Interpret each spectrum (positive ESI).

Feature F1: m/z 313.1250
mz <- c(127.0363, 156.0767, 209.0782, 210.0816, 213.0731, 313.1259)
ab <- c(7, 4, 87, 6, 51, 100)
annotation <- c("C4H8NaO3+", NA, "C9H14NaO4+", NA, "C8H14NaO5+", "C13H22NaO7+ precursor")
ID: [M+Na]+ of C13H22O7; best candidate, uncertain: COC(=O)CC(C)OC(=O)CC(C)OC(=O)CC(C)O. Eluted at 9.2 min.
Possible structures for C13H22O7 [M+Na]+ (probability): 60% COC(=O)CC(C)OC(=O)CC(C)OC(=O)CC(C)O; 40% not listed

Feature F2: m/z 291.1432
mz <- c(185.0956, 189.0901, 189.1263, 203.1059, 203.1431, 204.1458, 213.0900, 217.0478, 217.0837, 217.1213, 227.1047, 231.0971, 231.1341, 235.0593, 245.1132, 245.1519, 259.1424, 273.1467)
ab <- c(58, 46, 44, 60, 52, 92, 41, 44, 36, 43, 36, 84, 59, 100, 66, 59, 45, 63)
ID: Composition C13H23O7+; not identified further. This ion alone may not settle the call. Some main peaks are unassigned, so the spectrum may be mixed. Eluted at 9.2 min.

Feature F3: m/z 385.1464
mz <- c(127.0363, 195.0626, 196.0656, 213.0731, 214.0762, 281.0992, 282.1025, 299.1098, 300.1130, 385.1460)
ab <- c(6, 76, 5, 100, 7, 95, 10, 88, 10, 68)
annotation <- c("C4H8NaO3+", "C8H12NaO4+", NA, "C8H14NaO5+", NA, "C12H18NaO6+", NA, "C12H20NaO7+", NA, "C16H26NaO9+ precursor")
ID: Likely CC(O)CC(=O)OC(C)CC(=O)OC(C)CC(=O)OC(C)CC(=O)O (C16H26O9, [M+Na]+). Likely class: Carboxylic acids and derivatives. Eluted at 9.2 min.
Possible structures for C16H26O9 [M+Na]+ (probability): 78% CC(O)CC(=O)OC(C)CC(=O)OC(C)CC(=O)OC(C)CC(=O)O; 22% not listed

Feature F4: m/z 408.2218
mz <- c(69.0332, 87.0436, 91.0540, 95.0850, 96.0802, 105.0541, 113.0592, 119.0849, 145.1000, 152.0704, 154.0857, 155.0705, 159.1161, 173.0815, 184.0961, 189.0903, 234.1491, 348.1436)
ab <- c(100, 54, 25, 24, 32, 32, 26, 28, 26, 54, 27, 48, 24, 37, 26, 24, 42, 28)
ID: Low-mass fragments fit 173.0815 C9H9N4+, 159.1161 C12H15+, 154.0857 C8H12NO2+, 152.0704 C8H10NO2+, 119.0849 C9H11+, 113.0592 C6H9O2+, 105.0541 C4H9O3+, 96.0802 C6H10N+, 95.0850 C7H11+, 91.0540 C7H7+, 87.0436 C4H7O2+, 69.0332 C4H5O+. Often a marker: 91.0540 (benzyl or tropylium); isomers are possible. Eluted at 9.3 min.

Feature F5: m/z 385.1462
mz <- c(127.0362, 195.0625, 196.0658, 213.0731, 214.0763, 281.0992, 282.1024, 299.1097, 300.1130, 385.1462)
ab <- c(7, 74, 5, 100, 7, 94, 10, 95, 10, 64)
annotation <- c("C4H8NaO3+", "C8H12NaO4+", NA, "C8H14NaO5+", NA, "C12H18NaO6+", NA, "C12H20NaO7+", NA, "C16H26NaO9+ precursor")
ID: Likely CC(O)CC(=O)OC(C)CC(=O)OC(C)CC(=O)OC(C)CC(=O)O (C16H26O9, [M+Na]+). Likely class: Carboxylic acids and derivatives. Eluted at 9.3 min.
Possible structures for C16H26O9 [M+Na]+ (probability): 78% CC(O)CC(=O)OC(C)CC(=O)OC(C)CC(=O)OC(C)CC(=O)O; 22% not listed

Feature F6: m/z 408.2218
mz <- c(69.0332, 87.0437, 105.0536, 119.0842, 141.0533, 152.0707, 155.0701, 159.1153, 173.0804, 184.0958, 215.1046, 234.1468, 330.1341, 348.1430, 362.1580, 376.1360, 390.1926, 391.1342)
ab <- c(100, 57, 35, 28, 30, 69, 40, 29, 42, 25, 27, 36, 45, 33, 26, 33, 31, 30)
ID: Low-mass fragments fit 173.0804 C8H13O4+, 155.0701 C8H11O3+, 152.0707 C8H10NO2+, 87.0437 C4H7O2+, 69.0332 C4H5O+. Tentative formulas, best first: C18H34NO9+, score 0.17. Eluted at 9.3 min.

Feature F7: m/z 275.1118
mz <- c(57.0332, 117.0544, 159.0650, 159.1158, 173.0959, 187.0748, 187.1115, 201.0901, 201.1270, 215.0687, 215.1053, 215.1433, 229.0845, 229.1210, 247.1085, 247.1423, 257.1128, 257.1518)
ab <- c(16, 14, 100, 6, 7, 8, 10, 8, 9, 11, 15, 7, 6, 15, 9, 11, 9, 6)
annotation <- c("C3H5O+", "C5H9O3+", "C7H11O4+", NA, NA, NA, NA, NA, NA, NA, NA, NA, NA, NA, NA, NA, NA, NA)
ID: Best ion formula, uncertain: C12H19O7+. Eluted at 9.3 min.
Possible structures for C12H18O7 [M+H]+ (probability): 9% 2,3-diacetyloxypropyl 4-oxopentanoate, CC(=O)CCC(=O)OCC(COC(C)=O)OC(C)=O; 8% CC(=O)CCC(=O)OC(COC(C)=O)COC(C)=O (in silico); 83% not listed

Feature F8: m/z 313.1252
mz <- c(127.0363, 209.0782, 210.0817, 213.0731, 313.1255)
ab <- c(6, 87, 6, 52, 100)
annotation <- c("C4H8NaO3+", "C9H14NaO4+", NA, "C8H14NaO5+", "C13H22NaO7+ precursor")
ID: [M+Na]+ of C13H22O7; best candidate, uncertain: COC(=O)CC(C)OC(=O)CC(C)OC(=O)CC(C)O. Eluted at 9.3 min.
Possible structures for C13H22O7 [M+Na]+ (probability): 61% COC(=O)CC(C)OC(=O)CC(C)OC(=O)CC(C)O; 39% not listed

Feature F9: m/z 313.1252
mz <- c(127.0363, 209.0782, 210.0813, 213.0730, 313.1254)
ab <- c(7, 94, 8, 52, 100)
annotation <- c("C4H8NaO3+", "C9H14NaO4+", NA, "C8H14NaO5+", "C13H22NaO7+ precursor")
ID: [M+Na]+ of C13H22O7; best candidate, uncertain: COC(=O)CC(C)OC(=O)CC(C)OC(=O)CC(C)O. Eluted at 9.4 min.
Possible structures for C13H22O7 [M+Na]+ (probability): 61% COC(=O)CC(C)OC(=O)CC(C)OC(=O)CC(C)O; 39% not listed

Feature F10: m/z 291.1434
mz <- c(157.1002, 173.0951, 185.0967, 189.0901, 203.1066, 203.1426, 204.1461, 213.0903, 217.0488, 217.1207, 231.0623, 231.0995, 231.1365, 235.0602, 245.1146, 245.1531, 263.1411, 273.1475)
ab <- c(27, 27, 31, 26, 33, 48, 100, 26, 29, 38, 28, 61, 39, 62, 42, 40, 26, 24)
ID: Composition C13H23O7+; not identified further. This ion alone may not settle the call. Some main peaks are unassigned, so the spectrum may be mixed. Eluted at 9.4 min.

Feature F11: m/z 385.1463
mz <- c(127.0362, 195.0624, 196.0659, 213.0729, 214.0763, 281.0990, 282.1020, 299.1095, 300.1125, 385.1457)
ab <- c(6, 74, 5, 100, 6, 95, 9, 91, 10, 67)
annotation <- c("C4H8NaO3+", "C8H12NaO4+", NA, "C8H14NaO5+", NA, "C12H18NaO6+", NA, "C12H20NaO7+", NA, "C16H26NaO9+ precursor")
ID: Likely CC(O)CC(=O)OC(C)CC(=O)OC(C)CC(=O)OC(C)CC(=O)O (C16H26O9, [M+Na]+). Likely class: Carboxylic acids and derivatives. Eluted at 9.4 min.
Possible structures for C16H26O9 [M+Na]+ (probability): 78% CC(O)CC(=O)OC(C)CC(=O)OC(C)CC(=O)OC(C)CC(=O)O; 22% not listed

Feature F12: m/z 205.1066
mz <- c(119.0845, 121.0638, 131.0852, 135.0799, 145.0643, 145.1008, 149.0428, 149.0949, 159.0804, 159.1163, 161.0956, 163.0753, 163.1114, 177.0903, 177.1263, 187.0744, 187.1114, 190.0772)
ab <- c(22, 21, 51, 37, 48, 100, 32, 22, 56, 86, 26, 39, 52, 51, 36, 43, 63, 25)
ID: Not annotated. Eluted at 9.4 min.

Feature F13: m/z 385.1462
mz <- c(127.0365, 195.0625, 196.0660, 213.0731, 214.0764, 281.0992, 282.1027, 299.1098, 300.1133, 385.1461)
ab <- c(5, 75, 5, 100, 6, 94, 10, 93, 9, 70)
annotation <- c("C4H8NaO3+", "C8H12NaO4+", NA, "C8H14NaO5+", NA, "C12H18NaO6+", NA, "C12H20NaO7+", NA, "C16H26NaO9+ precursor")
ID: Likely CC(O)CC(=O)OC(C)CC(=O)OC(C)CC(=O)OC(C)CC(=O)O (C16H26O9, [M+Na]+). Likely class: Carboxylic acids and derivatives. Eluted at 9.4 min.
Possible structures for C16H26O9 [M+Na]+ (probability): 78% CC(O)CC(=O)OC(C)CC(=O)OC(C)CC(=O)OC(C)CC(=O)O; 22% not listed

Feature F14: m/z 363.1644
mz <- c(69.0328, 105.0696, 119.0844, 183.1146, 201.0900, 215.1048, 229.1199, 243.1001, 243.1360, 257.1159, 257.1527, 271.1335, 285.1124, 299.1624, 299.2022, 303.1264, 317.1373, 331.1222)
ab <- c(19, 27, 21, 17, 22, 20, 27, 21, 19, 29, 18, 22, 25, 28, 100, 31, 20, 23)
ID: Composition C16H27O9+; not identified further. This scan alone may not settle the call. Eluted at 9.4 min.

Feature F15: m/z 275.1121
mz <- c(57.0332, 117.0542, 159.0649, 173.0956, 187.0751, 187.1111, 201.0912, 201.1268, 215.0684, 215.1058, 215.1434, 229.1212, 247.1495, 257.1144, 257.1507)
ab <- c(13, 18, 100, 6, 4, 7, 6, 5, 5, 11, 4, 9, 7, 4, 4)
annotation <- c("C3H5O+", "C5H9O3+", "C7H11O4+", NA, NA, NA, NA, NA, NA, NA, NA, NA, NA, NA, NA)
ID: Best ion formula, uncertain: C12H19O7+. Eluted at 9.5 min.
Possible structures for C12H18O7 [M+H]+ (probability): 9% 2,3-diacetyloxypropyl 4-oxopentanoate, CC(=O)CCC(=O)OCC(COC(C)=O)OC(C)=O; 8% CC(=O)CCC(=O)OC(COC(C)=O)COC(C)=O (in silico); 83% not listed

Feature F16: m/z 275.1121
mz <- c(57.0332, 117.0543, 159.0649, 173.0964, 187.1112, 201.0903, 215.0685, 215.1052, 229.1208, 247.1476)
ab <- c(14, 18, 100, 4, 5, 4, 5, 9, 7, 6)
annotation <- c("C3H5O+", "C5H9O3+", "C7H11O4+", NA, NA, NA, NA, NA, NA, NA)
ID: Best ion formula, uncertain: C12H19O7+. Eluted at 9.5 min.
Possible structures for C12H18O7 [M+H]+ (probability): 9% 2,3-diacetyloxypropyl 4-oxopentanoate, CC(=O)CCC(=O)OCC(COC(C)=O)OC(C)=O; 8% CC(=O)CCC(=O)OC(COC(C)=O)COC(C)=O (in silico); 83% not listed

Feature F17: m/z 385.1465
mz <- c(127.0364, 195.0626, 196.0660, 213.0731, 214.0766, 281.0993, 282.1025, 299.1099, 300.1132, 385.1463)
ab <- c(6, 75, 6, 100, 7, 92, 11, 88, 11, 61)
annotation <- c("C4H8NaO3+", "C8H12NaO4+", NA, "C8H14NaO5+", NA, "C12H18NaO6+", NA, "C12H20NaO7+", NA, "C16H26NaO9+ precursor")
ID: Likely CC(O)CC(=O)OC(C)CC(=O)OC(C)CC(=O)OC(C)CC(=O)O (C16H26O9, [M+Na]+). Likely class: Carboxylic acids and derivatives. Eluted at 9.5 min.
Possible structures for C16H26O9 [M+Na]+ (probability): 78% CC(O)CC(=O)OC(C)CC(=O)OC(C)CC(=O)OC(C)CC(=O)O; 22% not listed

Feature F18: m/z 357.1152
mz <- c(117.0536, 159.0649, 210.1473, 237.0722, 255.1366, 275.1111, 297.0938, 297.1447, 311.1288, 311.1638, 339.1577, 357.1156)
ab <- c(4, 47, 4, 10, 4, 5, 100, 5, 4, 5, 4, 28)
annotation <- c("C5H9O3+", "C7H11O4+", NA, "C10H14NaO5+", NA, "C12H19O7+", "C12H18NaO7+", NA, NA, NA, NA, "C14H22NaO9+ precursor")
ID: Best ion formula, uncertain: C14H22NaO9+. This scan alone may not settle the call. Eluted at 9.6 min.
Possible structures for C14H22O9 [M+Na]+ (probability): 7% [2-acetyloxy-3-(2,3-diacetyloxypropoxy)propyl] acetate, CC(=O)OCC(COCC(COC(C)=O)OC(C)=O)OC(C)=O; 3% CC(=O)OCC(COC(C)=O)OC(COC(C)=O)COC(C)=O; 3% CC(=O)OCC(COC(C)=O)OCC(COC(C)=O)OC(C)=O; 87% not listed

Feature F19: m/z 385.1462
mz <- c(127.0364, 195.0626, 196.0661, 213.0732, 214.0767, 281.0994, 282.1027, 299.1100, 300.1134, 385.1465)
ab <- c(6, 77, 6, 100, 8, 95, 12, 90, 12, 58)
annotation <- c("C4H8NaO3+", "C8H12NaO4+", NA, "C8H14NaO5+", NA, "C12H18NaO6+", NA, "C12H20NaO7+", NA, "C16H26NaO9+ precursor")
ID: Likely CC(O)CC(=O)OC(C)CC(=O)OC(C)CC(=O)OC(C)CC(=O)O (C16H26O9, [M+Na]+). Likely class: Carboxylic acids and derivatives. Eluted at 9.6 min.
Possible structures for C16H26O9 [M+Na]+ (probability): 78% CC(O)CC(=O)OC(C)CC(=O)OC(C)CC(=O)OC(C)CC(=O)O; 22% not listed

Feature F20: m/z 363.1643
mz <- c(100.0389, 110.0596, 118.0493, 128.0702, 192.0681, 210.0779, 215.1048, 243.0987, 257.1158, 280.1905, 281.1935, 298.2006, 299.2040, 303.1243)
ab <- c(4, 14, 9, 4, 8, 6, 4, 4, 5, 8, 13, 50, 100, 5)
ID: Composition C16H27O9+; not identified further. This scan alone may not settle the call. Some main peaks are unassigned, so the spectrum may be mixed. Eluted at 9.6 min.

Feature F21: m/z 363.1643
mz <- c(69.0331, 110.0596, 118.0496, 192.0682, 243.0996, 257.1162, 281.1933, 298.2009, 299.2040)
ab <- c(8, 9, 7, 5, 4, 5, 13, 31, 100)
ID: Composition C16H27O9+; not identified further. This scan alone may not settle the call. Some main peaks are unassigned, so the spectrum may be mixed. Eluted at 9.6 min.

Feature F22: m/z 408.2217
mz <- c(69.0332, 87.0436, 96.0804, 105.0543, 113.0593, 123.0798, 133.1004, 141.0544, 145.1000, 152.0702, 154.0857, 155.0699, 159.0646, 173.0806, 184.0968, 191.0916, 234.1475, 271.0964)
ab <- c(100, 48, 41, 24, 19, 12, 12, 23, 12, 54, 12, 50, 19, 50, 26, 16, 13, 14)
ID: Tentative formulas, best first: C18H34NO9+, score 0.73. Under C18H34NO9+: assigned ions: 191.0916 C8H15O5+, 184.0968 C9H14NO3+, 173.0806 C8H13O4+, 159.0646 C7H11O4+, 155.0699 C8H11O3+, 154.0857 C8H12NO2+, 152.0702 C8H10NO2+, 145.1000 C11H13+, 141.0544 C7H9O3+, 133.1004 C10H13+, 123.0798 C8H11O+, 113.0593 C6H9O2+, 105.0543 C4H9O3+, 87.0436 C4H7O2+, 69.0332 C4H5O+. Eluted at 9.6 min.

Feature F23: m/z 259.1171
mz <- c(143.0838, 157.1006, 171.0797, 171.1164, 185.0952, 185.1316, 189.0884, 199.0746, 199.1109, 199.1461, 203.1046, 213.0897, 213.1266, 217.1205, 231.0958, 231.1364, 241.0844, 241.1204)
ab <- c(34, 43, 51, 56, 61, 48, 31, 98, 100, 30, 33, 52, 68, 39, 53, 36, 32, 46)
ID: No annotation. Eluted at 9.6 min.

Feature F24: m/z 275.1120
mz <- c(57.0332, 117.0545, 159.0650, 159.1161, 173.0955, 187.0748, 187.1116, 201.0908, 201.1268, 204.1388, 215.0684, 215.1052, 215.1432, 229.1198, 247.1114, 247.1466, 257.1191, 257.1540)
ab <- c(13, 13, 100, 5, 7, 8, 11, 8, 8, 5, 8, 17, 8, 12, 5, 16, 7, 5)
annotation <- c("C3H5O+", "C5H9O3+", "C7H11O4+", NA, NA, NA, NA, NA, NA, NA, NA, NA, NA, NA, NA, NA, NA, NA)
ID: Best ion formula, uncertain: C12H19O7+. Eluted at 9.7 min.
Possible structures for C12H18O7 [M+H]+ (probability): 9% 2,3-diacetyloxypropyl 4-oxopentanoate, CC(=O)CCC(=O)OCC(COC(C)=O)OC(C)=O; 8% CC(=O)CCC(=O)OC(COC(C)=O)COC(C)=O (in silico); 83% not listed

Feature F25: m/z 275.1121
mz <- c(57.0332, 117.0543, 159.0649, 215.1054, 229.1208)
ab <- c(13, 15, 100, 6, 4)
annotation <- c("C3H5O+", "C5H9O3+", "C7H11O4+", NA, NA)
ID: Best ion formula, uncertain: C12H19O7+. Eluted at 9.8 min.
Possible structures for C12H18O7 [M+H]+ (probability): 9% 2,3-diacetyloxypropyl 4-oxopentanoate, CC(=O)CCC(=O)OCC(COC(C)=O)OC(C)=O; 8% CC(=O)CCC(=O)OC(COC(C)=O)COC(C)=O (in silico); 83% not listed

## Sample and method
Source given for the study: environmental samples
Acquired on: Q Exactive
Preparation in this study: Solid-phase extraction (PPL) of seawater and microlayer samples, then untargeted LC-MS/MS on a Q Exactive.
Run details: setting: seaspray mesocosm; material: dissolved organic matter; extract: solid-phase extraction (PPL)
Study: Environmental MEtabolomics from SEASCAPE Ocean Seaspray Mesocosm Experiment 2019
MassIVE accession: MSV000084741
